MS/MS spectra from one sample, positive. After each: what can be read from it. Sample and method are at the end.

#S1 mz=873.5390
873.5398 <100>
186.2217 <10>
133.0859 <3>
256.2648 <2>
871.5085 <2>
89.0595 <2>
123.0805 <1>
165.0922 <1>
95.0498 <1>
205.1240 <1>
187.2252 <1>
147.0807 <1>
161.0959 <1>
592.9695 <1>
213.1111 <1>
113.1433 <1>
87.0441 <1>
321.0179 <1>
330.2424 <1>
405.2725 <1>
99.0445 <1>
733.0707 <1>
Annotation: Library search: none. No confident formula. Low-mass fragments fit 133.0859 C6H13O3+, 123.0805 C8H11O+, 99.0445 C5H7O2+, 95.0498 C6H7O+, 89.0595 C4H9O2+, 87.0441 C4H7O2+. Possible markers: 133.0859 (polyethylene glycol unit), 89.0595 (polyethylene glycol unit). Observed at 5.8 min.

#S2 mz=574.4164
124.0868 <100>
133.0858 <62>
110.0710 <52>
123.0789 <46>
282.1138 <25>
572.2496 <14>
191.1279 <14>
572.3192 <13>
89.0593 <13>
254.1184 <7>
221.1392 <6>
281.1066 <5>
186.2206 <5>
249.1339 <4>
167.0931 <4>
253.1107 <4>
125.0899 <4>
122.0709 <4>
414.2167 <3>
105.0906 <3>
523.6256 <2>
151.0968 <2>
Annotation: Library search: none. No confident formula. Low-mass fragments fit 133.0858 C6H13O3+, 110.0710 C5H8N3+, 89.0593 C4H9O2+. Possible markers: 133.0858 (polyethylene glycol unit), 110.0710 (histidine immonium). Observed at 5.8 min.

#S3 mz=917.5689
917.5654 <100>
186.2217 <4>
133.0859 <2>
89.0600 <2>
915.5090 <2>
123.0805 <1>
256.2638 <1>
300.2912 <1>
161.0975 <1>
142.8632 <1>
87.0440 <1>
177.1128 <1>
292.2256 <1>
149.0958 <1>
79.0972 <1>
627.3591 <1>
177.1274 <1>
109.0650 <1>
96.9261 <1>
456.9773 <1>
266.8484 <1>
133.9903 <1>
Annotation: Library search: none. No confident formula. Low-mass fragments fit 149.0958 C10H13O+, 133.0859 C6H13O3+, 123.0805 C8H11O+, 109.0650 C7H9O+, 89.0600 C4H9O2+, 87.0440 C4H7O2+. Possible markers: 133.0859 (polyethylene glycol unit), 89.0600 (polyethylene glycol unit). Observed at 5.8 min.

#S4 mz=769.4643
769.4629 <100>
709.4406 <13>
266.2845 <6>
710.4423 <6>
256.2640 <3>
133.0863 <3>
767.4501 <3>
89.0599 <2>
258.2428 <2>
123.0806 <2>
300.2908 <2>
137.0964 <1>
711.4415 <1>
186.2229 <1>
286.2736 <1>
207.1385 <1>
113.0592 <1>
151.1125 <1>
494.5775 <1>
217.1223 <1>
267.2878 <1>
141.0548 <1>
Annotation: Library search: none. No confident formula. Mass differences fit C2H4O2 to 709.4406. Low-mass fragments fit 141.0548 C7H9O3+, 137.0964 C9H13O+, 133.0863 C6H13O3+, 123.0806 C8H11O+, 89.0599 C4H9O2+. Possible markers: 133.0863 (polyethylene glycol unit), 89.0599 (polyethylene glycol unit). Observed at 5.9 min.

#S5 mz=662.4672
133.0858 <100> "C6H13O3+"
89.0594 <40> "C4H9O2+"
660.3555 <13>
177.1115 <13> "C8H17O4+"
221.1385 <8> "C10H21O5+"
279.1810 <5> "C13H27O6+"
239.1491 <5> "C10H23O6+"
175.0974 <4>
117.0911 <4> "C6H13O2+"
131.0707 <4>
135.0807 <4>
660.4432 <4>
209.1179 <4>
87.0441 <3>
103.0757 <3>
107.0707 <3>
Annotation: C31H68NO13+; most likely C31H64O13 as [M+NH4]+. No structure assigned. (p = 0.72). Observed at 6.0 min.
Chance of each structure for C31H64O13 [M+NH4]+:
  CCCCCCCOCCOCCOCCOCCOCCOCCOCCOCCOCCOCCOCCOCCO, p=0.19
  CC(CO)OCC(C)OCC(C)OCC(C)OCC(C)OCC(C)OCC(C)OCCOCCOCCOCCOCCO (in silico), p=0.07
  none of these, p=0.74

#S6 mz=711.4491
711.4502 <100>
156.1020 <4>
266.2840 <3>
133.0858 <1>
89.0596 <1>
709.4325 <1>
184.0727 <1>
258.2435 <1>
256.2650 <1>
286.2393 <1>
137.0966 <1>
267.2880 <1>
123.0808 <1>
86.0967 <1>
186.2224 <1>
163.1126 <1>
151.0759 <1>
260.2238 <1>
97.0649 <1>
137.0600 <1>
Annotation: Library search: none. No confident formula. Low-mass fragments fit 156.1020 C8H14NO2+, 151.0759 C9H11O2+, 137.0966 C9H13O+, 137.0600 C8H9O2+, 133.0858 C6H13O3+, 123.0808 C8H11O+, 97.0649 C6H9O+, 89.0596 C4H9O2+, 86.0967 C5H12N+. Possible markers: 133.0858 (polyethylene glycol unit), 89.0596 (polyethylene glycol unit). Observed at 6.0 min.

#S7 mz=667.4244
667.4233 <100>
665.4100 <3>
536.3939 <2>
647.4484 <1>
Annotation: Ion formula probably C31H64NaO13+. Another ion of the same compound would help confirm this. Observed at 6.0 min.

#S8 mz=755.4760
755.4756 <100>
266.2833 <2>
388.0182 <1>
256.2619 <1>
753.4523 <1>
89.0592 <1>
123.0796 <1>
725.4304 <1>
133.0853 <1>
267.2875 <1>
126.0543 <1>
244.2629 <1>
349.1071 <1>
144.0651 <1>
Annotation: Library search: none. No confident formula. Low-mass fragments fit 144.0651 C6H10NO3+, 89.0592 C4H9O2+. Possible markers: 89.0592 (polyethylene glycol unit). Observed at 6.1 min.

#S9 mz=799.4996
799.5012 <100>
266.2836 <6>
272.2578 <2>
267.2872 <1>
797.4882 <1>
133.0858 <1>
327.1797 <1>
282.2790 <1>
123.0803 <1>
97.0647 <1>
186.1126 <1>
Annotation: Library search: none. No confident formula. Low-mass fragments fit 133.0858 C6H13O3+, 123.0803 C8H11O+, 97.0647 C6H9O+. Possible markers: 133.0858 (polyethylene glycol unit). Observed at 6.1 min.

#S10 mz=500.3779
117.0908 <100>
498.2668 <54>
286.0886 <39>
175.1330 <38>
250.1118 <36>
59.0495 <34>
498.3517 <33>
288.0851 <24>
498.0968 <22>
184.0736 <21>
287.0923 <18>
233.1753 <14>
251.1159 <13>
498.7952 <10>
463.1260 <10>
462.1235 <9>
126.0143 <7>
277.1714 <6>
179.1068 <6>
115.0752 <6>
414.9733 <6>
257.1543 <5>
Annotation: Ion formula probably C24H54NO9+. This scan alone may not settle the call. Observed at 6.1 min.

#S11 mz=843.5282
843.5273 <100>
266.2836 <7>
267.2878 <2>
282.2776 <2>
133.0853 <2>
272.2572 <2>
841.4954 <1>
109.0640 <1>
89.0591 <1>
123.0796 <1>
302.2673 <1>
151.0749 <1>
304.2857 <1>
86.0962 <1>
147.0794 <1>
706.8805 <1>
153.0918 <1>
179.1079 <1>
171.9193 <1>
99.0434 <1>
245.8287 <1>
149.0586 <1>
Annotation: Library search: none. No confident formula. Low-mass fragments fit 89.0591 C4H9O2+, 86.0962 C5H12N+. Possible markers: 89.0591 (polyethylene glycol unit), 86.0962 (leucine or isoleucine immonium). Observed at 6.1 min.

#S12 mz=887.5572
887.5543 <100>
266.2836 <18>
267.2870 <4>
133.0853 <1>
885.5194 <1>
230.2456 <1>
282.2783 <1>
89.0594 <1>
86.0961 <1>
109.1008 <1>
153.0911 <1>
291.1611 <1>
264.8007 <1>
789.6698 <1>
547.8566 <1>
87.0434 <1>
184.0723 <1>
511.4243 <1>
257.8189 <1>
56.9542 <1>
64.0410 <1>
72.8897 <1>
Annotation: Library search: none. No confident formula. Low-mass fragments fit 89.0594 C4H9O2+, 86.0961 C5H12N+. Observed at 6.2 min.

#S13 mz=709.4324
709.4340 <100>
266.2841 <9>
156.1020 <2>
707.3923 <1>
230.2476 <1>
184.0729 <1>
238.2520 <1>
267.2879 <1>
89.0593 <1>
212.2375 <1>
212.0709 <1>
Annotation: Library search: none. No confident formula. Low-mass fragments fit 156.1020 C8H14NO2+, 89.0593 C4H9O2+. Observed at 6.2 min.

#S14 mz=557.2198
557.2199 <100> "precursor"
367.1361 <30> "C16H24NaO8+"
281.0994 <23> "C12H18NaO6+"
299.1100 <22> "C12H20NaO7+"
385.1467 <20>
453.1729 <16>
471.1834 <13>
368.1396 <6>
195.0627 <4> "C8H12NaO4+"
386.1501 <4>
454.1766 <3>
282.1028 <3>
300.1136 <3>
213.0733 <3> "C8H14NaO5+"
472.1871 <3>
317.1078 <1>
473.1898 <1>
184.0731 <1>
Annotation: Likely CC(O)CC(=O)OC(C)CC(=O)OC(C)CC(=O)OC(C)CC(=O)OC(C)CC(=O)OC(C)CC(=O)O (C24H38O13, [M+Na]+). Likely class: Carboxylic acids and derivatives. (p = 0.78). Observed at 6.3 min.
Chance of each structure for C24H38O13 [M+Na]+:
  CC(O)CC(=O)OC(C)CC(=O)OC(C)CC(=O)OC(C)CC(=O)OC(C)CC(=O)OC(C)CC(=O)O, p=0.78
  none of these, p=0.22

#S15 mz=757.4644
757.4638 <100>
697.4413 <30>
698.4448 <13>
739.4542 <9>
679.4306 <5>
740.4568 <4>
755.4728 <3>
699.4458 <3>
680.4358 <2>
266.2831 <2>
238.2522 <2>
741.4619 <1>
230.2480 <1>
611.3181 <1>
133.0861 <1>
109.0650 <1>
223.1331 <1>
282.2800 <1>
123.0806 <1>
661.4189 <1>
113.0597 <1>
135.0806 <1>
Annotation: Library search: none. No confident formula. Mass differences fit H2O to 739.4542, C2H4O2 to 697.4413. Observed at 6.3 min.

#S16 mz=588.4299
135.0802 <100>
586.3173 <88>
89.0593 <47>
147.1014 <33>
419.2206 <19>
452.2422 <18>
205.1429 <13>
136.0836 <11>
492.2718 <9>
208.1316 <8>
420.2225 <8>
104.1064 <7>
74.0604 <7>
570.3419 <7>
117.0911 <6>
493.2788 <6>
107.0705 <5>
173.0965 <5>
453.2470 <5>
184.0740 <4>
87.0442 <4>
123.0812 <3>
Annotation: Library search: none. No confident formula. Low-mass fragments fit 147.1014 C7H15O3+, 135.0802 C9H11O+, 117.0911 C6H13O2+, 107.0705 C4H11O3+, 104.1064 C5H14NO+, 89.0593 C4H9O2+, 74.0604 C3H8NO+. Possible markers: 89.0593 (polyethylene glycol unit). Observed at 6.3 min.

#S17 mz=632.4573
133.0858 <100> "C6H13O3+"
89.0595 <19> "C4H9O2+"
191.1275 <17> "C9H19O4+"
630.3391 <11>
117.0917 <5> "C6H13O2+"
249.1712 <4>
151.0970 <4>
59.0498 <3>
223.1563 <3>
103.0760 <3>
175.1336 <3>
251.1511 <2>
Annotation: C30H66NO12+; most likely C30H62O12 as [M+NH4]+. No structure assigned. Likely class: Organooxygen compounds. (p = 0.87). Observed at 6.4 min.
Chance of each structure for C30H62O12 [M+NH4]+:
  CC(CO)OCC(C)OCC(C)OCC(C)OCC(C)OCC(C)OCC(C)OCC(C)OCCOCCOCCO (in silico), p=0.10
  none of these, p=0.90

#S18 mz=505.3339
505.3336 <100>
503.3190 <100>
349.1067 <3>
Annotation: Ion formula probably C24H50NaO9+. Another ion of the same compound would help confirm this. Observed at 6.4 min.

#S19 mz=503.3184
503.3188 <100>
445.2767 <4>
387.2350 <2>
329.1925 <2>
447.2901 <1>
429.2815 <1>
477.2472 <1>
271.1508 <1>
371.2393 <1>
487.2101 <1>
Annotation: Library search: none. Ranked ion formulas (unconfirmed): C30H47O4S+ (score 0.28, explains 84%); C24H48NaO9+ (score 0.24, explains 84%). Observed at 6.4 min.

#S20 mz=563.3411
563.3392 <100> "precursor"
505.3350 <75>
503.3194 <29> "C24H48NaO9+ (loss of C2H4O2)"
561.3638 <24>
447.2985 <5>
429.2421 <4>
504.3231 <3>
371.2044 <3> "C17H32NaO7+"
543.2998 <3>
487.2840 <2>
331.2126 <2>
389.2541 <2>
331.1764 <2>
Annotation: C26H52NaO11+; most likely C26H52O11 as [M+Na]+. No structure assigned. This scan alone may not settle the call. (p = 0.75). Observed at 6.4 min.
Chance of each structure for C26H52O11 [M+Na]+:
  CC(O)COC(C)COC(C)COC(C)COC(C)COC(C)COC(C)COC(C)COCC(=O)O (in silico), p=0.07
  CC(CO)OCC(C)OCC(C)OCC(C)OCC(C)OCC(C)OCC(C)OCC(C)OCC(=O)O (in silico), p=0.05
  none of these, p=0.88

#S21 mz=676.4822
89.0594 <100> "C4H9O2+"
177.1120 <65> "C8H17O4+"
133.0859 <50> "C6H13O3+"
446.2188 <11>
235.1525 <10> "C11H23O5+"
117.0906 <9> "C6H13O2+"
195.1224 <8> "C8H19O5+"
674.3884 <8>
131.0699 <8> "C6H11O3+"
107.0700 <8> "C4H11O3+"
674.3040 <7>
59.0492 <5> "C3H7O+"
186.2213 <5> "C12H28N+"
447.2200 <5>
101.0960 <4> "C6H13O+"
83.0486 <4>
156.1016 <3>
465.9276 <3>
87.0438 <3>
668.2239 <3>
664.7985 <3>
147.1019 <3>
Annotation: [M+NH4]+ of C32H66O13; best candidate, uncertain: CCCCCCCCOCCOCCOCCOCCOCCOCCOCCOCCOCCOCCOCCOCCO. Likely class: Organooxygen compounds. (p = 0.66). Observed at 6.5 min.
Chance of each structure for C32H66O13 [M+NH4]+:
  CCCCCCCCOCCOCCOCCOCCOCCOCCOCCOCCOCCOCCOCCOCCO, p=0.66
  none of these, p=0.34

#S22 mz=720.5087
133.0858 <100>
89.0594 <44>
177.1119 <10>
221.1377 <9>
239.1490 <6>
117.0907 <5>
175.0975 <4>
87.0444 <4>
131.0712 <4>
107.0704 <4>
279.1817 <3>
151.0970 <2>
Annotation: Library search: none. No confident formula. Low-mass fragments fit 133.0858 C6H13O3+, 89.0594 C4H9O2+. Possible markers: 133.0858 (polyethylene glycol unit), 89.0594 (polyethylene glycol unit). Observed at 6.5 min.

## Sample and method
MS platform: LTQ Orbitrap Elite
Study design: Non-targeted LC-MS/MS of the exometabolome of an Ostreopsis dinoflagellate culture. Supernatant was extracted on PPL cartridges at pH 2 and pH 8 and compared with blanks and a palytoxin standard.
This injection: method: HCD 25 fragmentation; run type: blank
Project: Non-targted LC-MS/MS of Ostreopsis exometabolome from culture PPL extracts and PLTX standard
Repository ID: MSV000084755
